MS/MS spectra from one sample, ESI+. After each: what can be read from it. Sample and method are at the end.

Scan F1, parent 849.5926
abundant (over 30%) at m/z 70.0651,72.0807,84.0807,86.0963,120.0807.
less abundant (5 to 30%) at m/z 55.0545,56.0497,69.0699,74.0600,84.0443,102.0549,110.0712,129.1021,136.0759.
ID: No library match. No formula scored well. Fragments with one fitting formula: 136.0759 C8H10NO+, 129.1021 C6H13N2O+, 120.0807 C8H10N+, 110.0712 C5H8N3+, 102.0549 C4H8NO2+, 86.0963 C5H12N+, 84.0807 C5H10N+, 84.0443 C4H6NO+, 74.0600 C3H8NO+, 72.0807 C4H10N+, 70.0651 C4H8N+, 69.0699 C5H9+, 56.0497 C3H6N+, 55.0545 C4H7+. Commonly read as 120.0807 (phenylalanine immonium), 110.0712 (histidine immonium), 86.0963 (leucine or isoleucine immonium), though other structures fit. tR 314 s.

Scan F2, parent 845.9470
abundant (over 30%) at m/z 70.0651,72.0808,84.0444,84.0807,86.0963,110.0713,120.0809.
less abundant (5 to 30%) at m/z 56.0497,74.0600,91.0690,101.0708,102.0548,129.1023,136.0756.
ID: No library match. No formula scored well. Fragments with one fitting formula: 136.0756 C8H10NO+, 129.1023 C6H13N2O+, 120.0809 C8H10N+, 110.0713 C5H8N3+, 102.0548 C4H8NO2+, 101.0708 C4H9N2O+, 86.0963 C5H12N+, 84.0807 C5H10N+, 84.0444 C4H6NO+, 74.0600 C3H8NO+, 72.0808 C4H10N+, 70.0651 C4H8N+, 56.0497 C3H6N+. Commonly read as 120.0809 (phenylalanine immonium), 110.0713 (histidine immonium), 86.0963 (leucine or isoleucine immonium), though other structures fit. tR 314 s.

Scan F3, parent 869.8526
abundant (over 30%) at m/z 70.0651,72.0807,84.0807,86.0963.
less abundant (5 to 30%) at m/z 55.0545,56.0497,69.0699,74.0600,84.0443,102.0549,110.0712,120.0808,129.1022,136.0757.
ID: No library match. No formula scored well. Fragments with one fitting formula: 136.0757 C8H10NO+, 129.1022 C6H13N2O+, 120.0808 C8H10N+, 110.0712 C5H8N3+, 102.0549 C4H8NO2+, 86.0963 C5H12N+, 84.0807 C5H10N+, 84.0443 C4H6NO+, 74.0600 C3H8NO+, 72.0807 C4H10N+, 70.0651 C4H8N+, 69.0699 C5H9+, 56.0497 C3H6N+, 55.0545 C4H7+. Commonly read as 120.0808 (phenylalanine immonium), 110.0712 (histidine immonium), 86.0963 (leucine or isoleucine immonium), though other structures fit. tR 315 s.

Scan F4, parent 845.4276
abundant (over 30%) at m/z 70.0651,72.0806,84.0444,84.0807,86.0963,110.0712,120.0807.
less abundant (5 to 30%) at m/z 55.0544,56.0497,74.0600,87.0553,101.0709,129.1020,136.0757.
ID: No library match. No formula scored well. Fragments with one fitting formula: 136.0757 C8H10NO+, 129.1020 C6H13N2O+, 120.0807 C8H10N+, 110.0712 C5H8N3+, 101.0709 C4H9N2O+, 87.0553 C3H7N2O+, 86.0963 C5H12N+, 84.0807 C5H10N+, 84.0444 C4H6NO+, 74.0600 C3H8NO+, 72.0806 C4H10N+, 70.0651 C4H8N+, 56.0497 C3H6N+, 55.0544 C4H7+. Commonly read as 136.0757 (tyrosine immonium), 120.0807 (phenylalanine immonium), 110.0712 (histidine immonium), though other structures fit. tR 315 s.

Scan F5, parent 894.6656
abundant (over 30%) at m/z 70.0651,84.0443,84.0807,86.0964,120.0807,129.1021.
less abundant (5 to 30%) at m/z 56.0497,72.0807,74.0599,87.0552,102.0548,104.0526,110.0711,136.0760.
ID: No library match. No formula scored well. Fragments with one fitting formula: 136.0760 C8H10NO+, 129.1021 C6H13N2O+, 120.0807 C8H10N+, 110.0711 C5H8N3+, 102.0548 C4H8NO2+, 87.0552 C3H7N2O+, 86.0964 C5H12N+, 84.0807 C5H10N+, 84.0443 C4H6NO+, 74.0599 C3H8NO+, 72.0807 C4H10N+, 70.0651 C4H8N+, 56.0497 C3H6N+. Commonly read as 120.0807 (phenylalanine immonium), 110.0711 (histidine immonium), 86.0964 (leucine or isoleucine immonium), though other structures fit. tR 316 s.

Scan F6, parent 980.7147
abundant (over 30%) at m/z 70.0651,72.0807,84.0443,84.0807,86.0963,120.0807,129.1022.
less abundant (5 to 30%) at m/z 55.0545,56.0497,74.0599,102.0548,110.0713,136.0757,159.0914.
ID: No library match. No formula scored well. Fragments with one fitting formula: 159.0914 C10H11N2+, 136.0757 C8H10NO+, 129.1022 C6H13N2O+, 120.0807 C8H10N+, 110.0713 C5H8N3+, 102.0548 C4H8NO2+, 86.0963 C5H12N+, 84.0807 C5H10N+, 84.0443 C4H6NO+, 74.0599 C3H8NO+, 72.0807 C4H10N+, 70.0651 C4H8N+, 56.0497 C3H6N+, 55.0545 C4H7+. Commonly read as 136.0757 (tyrosine immonium), 120.0807 (phenylalanine immonium), 110.0713 (histidine immonium), though other structures fit. tR 316 s.

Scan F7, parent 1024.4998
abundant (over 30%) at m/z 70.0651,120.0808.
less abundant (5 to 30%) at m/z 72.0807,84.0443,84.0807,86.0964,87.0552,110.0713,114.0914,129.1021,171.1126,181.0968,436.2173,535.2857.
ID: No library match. No formula scored well. Fragments with one fitting formula: 171.1126 C8H15N2O2+, 129.1021 C6H13N2O+, 120.0808 C8H10N+, 114.0914 C6H12NO+, 110.0713 C5H8N3+, 87.0552 C3H7N2O+, 86.0964 C5H12N+, 84.0807 C5H10N+, 84.0443 C4H6NO+, 72.0807 C4H10N+, 70.0651 C4H8N+. Commonly read as 120.0808 (phenylalanine immonium), 86.0964 (leucine or isoleucine immonium), 84.0807 (lysine or pipecolate immonium), though other structures fit. tR 316 s.

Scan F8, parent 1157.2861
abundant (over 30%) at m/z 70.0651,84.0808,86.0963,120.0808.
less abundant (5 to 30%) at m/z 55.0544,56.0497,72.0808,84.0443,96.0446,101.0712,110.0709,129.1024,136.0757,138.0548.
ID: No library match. No formula scored well. Fragments with one fitting formula: 138.0548 C7H8NO2+, 136.0757 C8H10NO+, 129.1024 C6H13N2O+, 120.0808 C8H10N+, 110.0709 C5H8N3+, 101.0712 C4H9N2O+, 96.0446 C5H6NO+, 86.0963 C5H12N+, 84.0808 C5H10N+, 84.0443 C4H6NO+, 72.0808 C4H10N+, 70.0651 C4H8N+, 56.0497 C3H6N+, 55.0544 C4H7+. Commonly read as 120.0808 (phenylalanine immonium), 110.0709 (histidine immonium), 86.0963 (leucine or isoleucine immonium), though other structures fit. tR 316 s.

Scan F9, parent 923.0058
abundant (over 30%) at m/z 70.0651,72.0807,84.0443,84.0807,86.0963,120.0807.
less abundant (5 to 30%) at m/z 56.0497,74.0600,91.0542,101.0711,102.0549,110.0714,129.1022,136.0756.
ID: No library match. No formula scored well. Fragments with one fitting formula: 136.0756 C8H10NO+, 129.1022 C6H13N2O+, 120.0807 C8H10N+, 110.0714 C5H8N3+, 102.0549 C4H8NO2+, 101.0711 C4H9N2O+, 91.0542 C7H7+, 86.0963 C5H12N+, 84.0807 C5H10N+, 84.0443 C4H6NO+, 74.0600 C3H8NO+, 72.0807 C4H10N+, 70.0651 C4H8N+, 56.0497 C3H6N+. Commonly read as 136.0756 (tyrosine immonium), 120.0807 (phenylalanine immonium), 110.0714 (histidine immonium), though other structures fit. tR 317 s.

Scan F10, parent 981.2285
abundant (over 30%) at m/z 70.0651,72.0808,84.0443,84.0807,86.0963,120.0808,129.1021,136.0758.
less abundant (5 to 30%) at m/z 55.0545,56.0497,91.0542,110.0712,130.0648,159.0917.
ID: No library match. No formula scored well. Fragments with one fitting formula: 159.0917 C10H11N2+, 136.0758 C8H10NO+, 130.0648 C9H8N+, 129.1021 C6H13N2O+, 120.0808 C8H10N+, 110.0712 C5H8N3+, 91.0542 C7H7+, 86.0963 C5H12N+, 84.0807 C5H10N+, 84.0443 C4H6NO+, 72.0808 C4H10N+, 70.0651 C4H8N+, 56.0497 C3H6N+, 55.0545 C4H7+. Commonly read as 136.0758 (tyrosine immonium), 120.0808 (phenylalanine immonium), 110.0712 (histidine immonium), though other structures fit. tR 317 s.

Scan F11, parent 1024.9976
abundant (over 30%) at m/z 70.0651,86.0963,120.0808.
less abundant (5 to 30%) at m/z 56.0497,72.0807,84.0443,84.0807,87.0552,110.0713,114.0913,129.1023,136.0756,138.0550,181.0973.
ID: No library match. No formula scored well. Fragments with one fitting formula: 138.0550 C7H8NO2+, 136.0756 C8H10NO+, 129.1023 C6H13N2O+, 120.0808 C8H10N+, 114.0913 C6H12NO+, 110.0713 C5H8N3+, 87.0552 C3H7N2O+, 86.0963 C5H12N+, 84.0807 C5H10N+, 84.0443 C4H6NO+, 72.0807 C4H10N+, 70.0651 C4H8N+, 56.0497 C3H6N+. Commonly read as 120.0808 (phenylalanine immonium), 86.0963 (leucine or isoleucine immonium), 84.0807 (lysine or pipecolate immonium), though other structures fit. tR 318 s.

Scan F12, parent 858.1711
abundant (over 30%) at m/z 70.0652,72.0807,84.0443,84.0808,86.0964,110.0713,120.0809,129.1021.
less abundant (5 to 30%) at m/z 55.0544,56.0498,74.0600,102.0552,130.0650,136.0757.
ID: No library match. No formula scored well. Fragments with one fitting formula: 136.0757 C8H10NO+, 130.0650 C9H8N+, 129.1021 C6H13N2O+, 120.0809 C8H10N+, 110.0713 C5H8N3+, 102.0552 C4H8NO2+, 86.0964 C5H12N+, 84.0808 C5H10N+, 84.0443 C4H6NO+, 74.0600 C3H8NO+, 72.0807 C4H10N+, 70.0652 C4H8N+, 56.0498 C3H6N+, 55.0544 C4H7+. Commonly read as 136.0757 (tyrosine immonium), 120.0809 (phenylalanine immonium), 110.0713 (histidine immonium), though other structures fit. tR 318 s.

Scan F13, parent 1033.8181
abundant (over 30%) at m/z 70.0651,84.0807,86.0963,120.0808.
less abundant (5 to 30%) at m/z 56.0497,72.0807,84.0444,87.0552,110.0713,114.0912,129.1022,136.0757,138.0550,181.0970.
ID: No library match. No formula scored well. Fragments with one fitting formula: 138.0550 C7H8NO2+, 136.0757 C8H10NO+, 129.1022 C6H13N2O+, 120.0808 C8H10N+, 114.0912 C6H12NO+, 110.0713 C5H8N3+, 87.0552 C3H7N2O+, 86.0963 C5H12N+, 84.0807 C5H10N+, 84.0444 C4H6NO+, 72.0807 C4H10N+, 70.0651 C4H8N+, 56.0497 C3H6N+. Commonly read as 120.0808 (phenylalanine immonium), 110.0713 (histidine immonium), 86.0963 (leucine or isoleucine immonium), though other structures fit. tR 318 s.

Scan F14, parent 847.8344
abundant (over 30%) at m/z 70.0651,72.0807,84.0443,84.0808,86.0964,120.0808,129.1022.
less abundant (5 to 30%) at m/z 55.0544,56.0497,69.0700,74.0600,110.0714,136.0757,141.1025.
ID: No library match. No formula scored well. Fragments with one fitting formula: 141.1025 C7H13N2O+, 136.0757 C8H10NO+, 129.1022 C6H13N2O+, 120.0808 C8H10N+, 110.0714 C5H8N3+, 86.0964 C5H12N+, 84.0808 C5H10N+, 84.0443 C4H6NO+, 74.0600 C3H8NO+, 72.0807 C4H10N+, 70.0651 C4H8N+, 69.0700 C5H9+, 56.0497 C3H6N+, 55.0544 C4H7+. Commonly read as 136.0757 (tyrosine immonium), 120.0808 (phenylalanine immonium), 110.0714 (histidine immonium), though other structures fit. tR 318 s.

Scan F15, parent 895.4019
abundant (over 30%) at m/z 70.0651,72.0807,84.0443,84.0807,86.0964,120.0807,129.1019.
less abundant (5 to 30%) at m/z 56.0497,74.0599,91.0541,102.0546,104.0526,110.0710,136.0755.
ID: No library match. No formula scored well. Fragments with one fitting formula: 136.0755 C8H10NO+, 129.1019 C6H13N2O+, 120.0807 C8H10N+, 110.0710 C5H8N3+, 102.0546 C4H8NO2+, 91.0541 C7H7+, 86.0964 C5H12N+, 84.0807 C5H10N+, 84.0443 C4H6NO+, 74.0599 C3H8NO+, 72.0807 C4H10N+, 70.0651 C4H8N+, 56.0497 C3H6N+. Commonly read as 136.0755 (tyrosine immonium), 120.0807 (phenylalanine immonium), 110.0710 (histidine immonium), though other structures fit. tR 318 s.

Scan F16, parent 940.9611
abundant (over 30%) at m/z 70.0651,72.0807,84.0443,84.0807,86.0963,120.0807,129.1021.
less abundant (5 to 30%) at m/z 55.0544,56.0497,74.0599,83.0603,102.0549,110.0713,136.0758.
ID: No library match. No formula scored well. Fragments with one fitting formula: 136.0758 C8H10NO+, 129.1021 C6H13N2O+, 120.0807 C8H10N+, 110.0713 C5H8N3+, 102.0549 C4H8NO2+, 86.0963 C5H12N+, 84.0807 C5H10N+, 84.0443 C4H6NO+, 83.0603 C4H7N2+, 74.0599 C3H8NO+, 72.0807 C4H10N+, 70.0651 C4H8N+, 56.0497 C3H6N+, 55.0544 C4H7+. Commonly read as 136.0758 (tyrosine immonium), 120.0807 (phenylalanine immonium), 110.0713 (histidine immonium), though other structures fit. tR 318 s.

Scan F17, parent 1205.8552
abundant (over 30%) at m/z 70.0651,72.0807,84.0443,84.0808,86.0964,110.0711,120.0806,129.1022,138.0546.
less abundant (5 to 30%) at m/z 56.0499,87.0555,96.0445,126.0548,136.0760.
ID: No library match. No formula scored well. Fragments with one fitting formula: 138.0546 C7H8NO2+, 136.0760 C8H10NO+, 129.1022 C6H13N2O+, 126.0548 C6H8NO2+, 120.0806 C8H10N+, 110.0711 C5H8N3+, 96.0445 C5H6NO+, 87.0555 C3H7N2O+, 86.0964 C5H12N+, 84.0808 C5H10N+, 84.0443 C4H6NO+, 72.0807 C4H10N+, 70.0651 C4H8N+, 56.0499 C3H6N+. Commonly read as 120.0806 (phenylalanine immonium), 110.0711 (histidine immonium), 86.0964 (leucine or isoleucine immonium), though other structures fit. tR 318 s.

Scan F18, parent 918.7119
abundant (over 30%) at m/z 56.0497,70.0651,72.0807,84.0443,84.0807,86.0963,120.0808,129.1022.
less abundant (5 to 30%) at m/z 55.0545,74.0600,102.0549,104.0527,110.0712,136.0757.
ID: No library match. No formula scored well. Fragments with one fitting formula: 136.0757 C8H10NO+, 129.1022 C6H13N2O+, 120.0808 C8H10N+, 110.0712 C5H8N3+, 102.0549 C4H8NO2+, 86.0963 C5H12N+, 84.0807 C5H10N+, 84.0443 C4H6NO+, 74.0600 C3H8NO+, 72.0807 C4H10N+, 70.0651 C4H8N+, 56.0497 C3H6N+, 55.0545 C4H7+. Commonly read as 136.0757 (tyrosine immonium), 120.0808 (phenylalanine immonium), 110.0712 (histidine immonium), though other structures fit. tR 319 s.

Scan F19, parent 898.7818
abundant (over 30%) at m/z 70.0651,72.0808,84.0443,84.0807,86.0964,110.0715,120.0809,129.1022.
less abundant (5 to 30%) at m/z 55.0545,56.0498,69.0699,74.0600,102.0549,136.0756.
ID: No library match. No formula scored well. Fragments with one fitting formula: 136.0756 C8H10NO+, 129.1022 C6H13N2O+, 120.0809 C8H10N+, 110.0715 C5H8N3+, 102.0549 C4H8NO2+, 86.0964 C5H12N+, 84.0807 C5H10N+, 84.0443 C4H6NO+, 74.0600 C3H8NO+, 72.0808 C4H10N+, 70.0651 C4H8N+, 69.0699 C5H9+, 56.0498 C3H6N+, 55.0545 C4H7+. Commonly read as 136.0756 (tyrosine immonium), 120.0809 (phenylalanine immonium), 110.0715 (histidine immonium), though other structures fit. tR 319 s.

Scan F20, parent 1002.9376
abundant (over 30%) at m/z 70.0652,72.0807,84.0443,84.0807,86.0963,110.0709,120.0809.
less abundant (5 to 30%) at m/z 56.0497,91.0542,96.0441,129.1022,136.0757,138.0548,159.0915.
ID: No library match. No formula scored well. Fragments with one fitting formula: 159.0915 C10H11N2+, 138.0548 C7H8NO2+, 136.0757 C8H10NO+, 129.1022 C6H13N2O+, 120.0809 C8H10N+, 110.0709 C5H8N3+, 96.0441 C5H6NO+, 91.0542 C7H7+, 86.0963 C5H12N+, 84.0807 C5H10N+, 84.0443 C4H6NO+, 72.0807 C4H10N+, 70.0652 C4H8N+, 56.0497 C3H6N+. Commonly read as 136.0757 (tyrosine immonium), 120.0809 (phenylalanine immonium), 110.0709 (histidine immonium), though other structures fit. tR 319 s.

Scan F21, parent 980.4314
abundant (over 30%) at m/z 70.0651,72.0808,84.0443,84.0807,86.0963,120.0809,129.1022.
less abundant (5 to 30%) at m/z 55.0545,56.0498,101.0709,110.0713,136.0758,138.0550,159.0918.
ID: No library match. No formula scored well. Fragments with one fitting formula: 159.0918 C10H11N2+, 138.0550 C7H8NO2+, 136.0758 C8H10NO+, 129.1022 C6H13N2O+, 120.0809 C8H10N+, 110.0713 C5H8N3+, 101.0709 C4H9N2O+, 86.0963 C5H12N+, 84.0807 C5H10N+, 84.0443 C4H6NO+, 72.0808 C4H10N+, 70.0651 C4H8N+, 56.0498 C3H6N+, 55.0545 C4H7+. Commonly read as 136.0758 (tyrosine immonium), 120.0809 (phenylalanine immonium), 110.0713 (histidine immonium), though other structures fit. tR 320 s.

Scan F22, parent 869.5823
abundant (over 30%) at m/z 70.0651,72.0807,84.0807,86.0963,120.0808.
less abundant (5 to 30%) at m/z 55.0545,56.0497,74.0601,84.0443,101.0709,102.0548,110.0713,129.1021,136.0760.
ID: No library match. No formula scored well. Fragments with one fitting formula: 136.0760 C8H10NO+, 129.1021 C6H13N2O+, 120.0808 C8H10N+, 110.0713 C5H8N3+, 102.0548 C4H8NO2+, 101.0709 C4H9N2O+, 86.0963 C5H12N+, 84.0807 C5H10N+, 84.0443 C4H6NO+, 74.0601 C3H8NO+, 72.0807 C4H10N+, 70.0651 C4H8N+, 56.0497 C3H6N+, 55.0545 C4H7+. Commonly read as 120.0808 (phenylalanine immonium), 110.0713 (histidine immonium), 86.0963 (leucine or isoleucine immonium), though other structures fit. tR 320 s.

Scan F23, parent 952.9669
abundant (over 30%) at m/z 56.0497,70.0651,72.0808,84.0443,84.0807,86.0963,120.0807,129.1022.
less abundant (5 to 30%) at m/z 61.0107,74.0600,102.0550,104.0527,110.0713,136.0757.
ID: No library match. No formula scored well. Fragments with one fitting formula: 136.0757 C8H10NO+, 129.1022 C6H13N2O+, 120.0807 C8H10N+, 110.0713 C5H8N3+, 102.0550 C4H8NO2+, 86.0963 C5H12N+, 84.0807 C5H10N+, 84.0443 C4H6NO+, 74.0600 C3H8NO+, 72.0808 C4H10N+, 70.0651 C4H8N+, 56.0497 C3H6N+. Commonly read as 136.0757 (tyrosine immonium), 120.0807 (phenylalanine immonium), 110.0713 (histidine immonium), though other structures fit. tR 321 s.

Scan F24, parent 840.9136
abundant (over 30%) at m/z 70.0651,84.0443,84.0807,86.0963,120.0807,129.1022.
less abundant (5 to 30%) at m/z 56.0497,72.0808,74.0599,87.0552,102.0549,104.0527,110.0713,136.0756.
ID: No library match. No formula scored well. Fragments with one fitting formula: 136.0756 C8H10NO+, 129.1022 C6H13N2O+, 120.0807 C8H10N+, 110.0713 C5H8N3+, 102.0549 C4H8NO2+, 87.0552 C3H7N2O+, 86.0963 C5H12N+, 84.0807 C5H10N+, 84.0443 C4H6NO+, 74.0599 C3H8NO+, 72.0808 C4H10N+, 70.0651 C4H8N+, 56.0497 C3H6N+. Commonly read as 136.0756 (tyrosine immonium), 120.0807 (phenylalanine immonium), 110.0713 (histidine immonium), though other structures fit. tR 321 s.

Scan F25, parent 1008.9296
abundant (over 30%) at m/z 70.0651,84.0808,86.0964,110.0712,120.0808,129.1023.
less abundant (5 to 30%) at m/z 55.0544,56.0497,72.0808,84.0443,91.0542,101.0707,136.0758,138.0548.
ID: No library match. No formula scored well. Fragments with one fitting formula: 138.0548 C7H8NO2+, 136.0758 C8H10NO+, 129.1023 C6H13N2O+, 120.0808 C8H10N+, 110.0712 C5H8N3+, 101.0707 C4H9N2O+, 91.0542 C7H7+, 86.0964 C5H12N+, 84.0808 C5H10N+, 84.0443 C4H6NO+, 72.0808 C4H10N+, 70.0651 C4H8N+, 56.0497 C3H6N+, 55.0544 C4H7+. Commonly read as 136.0758 (tyrosine immonium), 120.0808 (phenylalanine immonium), 110.0712 (histidine immonium), though other structures fit. tR 321 s.

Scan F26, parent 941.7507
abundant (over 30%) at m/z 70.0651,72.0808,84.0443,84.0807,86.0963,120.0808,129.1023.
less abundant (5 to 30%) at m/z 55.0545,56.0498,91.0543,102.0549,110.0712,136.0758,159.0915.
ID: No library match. No formula scored well. Fragments with one fitting formula: 159.0915 C10H11N2+, 136.0758 C8H10NO+, 129.1023 C6H13N2O+, 120.0808 C8H10N+, 110.0712 C5H8N3+, 102.0549 C4H8NO2+, 91.0543 C7H7+, 86.0963 C5H12N+, 84.0807 C5H10N+, 84.0443 C4H6NO+, 72.0808 C4H10N+, 70.0651 C4H8N+, 56.0498 C3H6N+, 55.0545 C4H7+. Commonly read as 136.0758 (tyrosine immonium), 120.0808 (phenylalanine immonium), 110.0712 (histidine immonium), though other structures fit. tR 322 s.

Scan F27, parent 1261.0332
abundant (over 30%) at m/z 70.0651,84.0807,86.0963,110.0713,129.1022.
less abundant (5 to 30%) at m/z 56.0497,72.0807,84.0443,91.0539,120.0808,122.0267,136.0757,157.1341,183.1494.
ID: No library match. No formula scored well. Fragments with one fitting formula: 136.0757 C8H10NO+, 129.1022 C6H13N2O+, 120.0808 C8H10N+, 110.0713 C5H8N3+, 91.0539 C7H7+, 86.0963 C5H12N+, 84.0807 C5H10N+, 84.0443 C4H6NO+, 72.0807 C4H10N+, 70.0651 C4H8N+, 56.0497 C3H6N+. Commonly read as 136.0757 (tyrosine immonium), 120.0808 (phenylalanine immonium), 110.0713 (histidine immonium), though other structures fit. tR 322 s.

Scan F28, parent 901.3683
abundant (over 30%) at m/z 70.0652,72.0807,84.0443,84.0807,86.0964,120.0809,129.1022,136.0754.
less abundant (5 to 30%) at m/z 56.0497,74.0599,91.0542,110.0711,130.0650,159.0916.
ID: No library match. No formula scored well. Fragments with one fitting formula: 159.0916 C10H11N2+, 136.0754 C8H10NO+, 130.0650 C9H8N+, 129.1022 C6H13N2O+, 120.0809 C8H10N+, 110.0711 C5H8N3+, 91.0542 C7H7+, 86.0964 C5H12N+, 84.0807 C5H10N+, 84.0443 C4H6NO+, 74.0599 C3H8NO+, 72.0807 C4H10N+, 70.0652 C4H8N+, 56.0497 C3H6N+. Commonly read as 159.0916 (tryptophan immonium), 136.0754 (tyrosine immonium), 120.0809 (phenylalanine immonium), though other structures fit. tR 322 s.

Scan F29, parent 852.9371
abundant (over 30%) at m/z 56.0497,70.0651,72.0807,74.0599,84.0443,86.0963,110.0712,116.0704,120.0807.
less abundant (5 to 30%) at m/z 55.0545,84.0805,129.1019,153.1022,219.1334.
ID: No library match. No formula scored well. Fragments with one fitting formula: 153.1022 C8H13N2O+, 129.1019 C6H13N2O+, 120.0807 C8H10N+, 116.0704 C5H10NO2+, 110.0712 C5H8N3+, 86.0963 C5H12N+, 84.0805 C5H10N+, 84.0443 C4H6NO+, 74.0599 C3H8NO+, 72.0807 C4H10N+, 70.0651 C4H8N+, 56.0497 C3H6N+, 55.0545 C4H7+. Commonly read as 120.0807 (phenylalanine immonium), 110.0712 (histidine immonium), 86.0963 (leucine or isoleucine immonium), though other structures fit. tR 323 s.

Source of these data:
Species: Mus musculus
Mass spectrometer: Q Exactive
Preparation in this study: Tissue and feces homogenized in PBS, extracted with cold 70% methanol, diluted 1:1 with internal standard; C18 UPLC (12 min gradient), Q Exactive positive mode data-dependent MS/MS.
Material: feces
Genotype: Baat knockout
Extract: 70% methanol
Title: BAAT knockout mouse metabolome
Repository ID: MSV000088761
